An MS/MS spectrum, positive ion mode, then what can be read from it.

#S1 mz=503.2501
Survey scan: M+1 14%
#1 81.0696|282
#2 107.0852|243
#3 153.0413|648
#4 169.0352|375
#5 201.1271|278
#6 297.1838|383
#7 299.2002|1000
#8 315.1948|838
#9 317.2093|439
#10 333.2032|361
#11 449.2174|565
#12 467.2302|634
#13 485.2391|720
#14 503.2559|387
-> Precursor loses H2O to 485.2391, 2 H2O to 467.2302, 3 H2O to 449.2174. Formula candidates: C25H35N4O7+ (score 0.54, explains 93%). The first would be C25H34N4O7 as [M+H]+. If C25H35N4O7+: peaks explained: 485.2391 C25H33N4O6+, 467.2302 C25H31N4O5+, 449.2174 C25H29N4O4+, 333.2032 C15H29N2O6+, 315.1948 C20H27O3+, 299.2002 C20H27O2+, 201.1271 C14H17O+, 153.0413 C5H5N4O2+, 107.0852 C8H11+, 81.0696 C6H9+. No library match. Eluted at 8.6 min. Energy setting: 32.

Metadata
Organism or sample type: Homo sapiens
MS platform: Thermo Q Exactive HF-X Orbitrap
Study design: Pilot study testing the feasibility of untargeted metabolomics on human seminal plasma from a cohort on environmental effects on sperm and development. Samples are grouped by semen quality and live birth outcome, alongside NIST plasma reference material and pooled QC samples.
Clinical group: normal semen quality
Material: seminal plasma
Birth outcome: Not-live birth
This injection: seminal quality: NSQ
Project: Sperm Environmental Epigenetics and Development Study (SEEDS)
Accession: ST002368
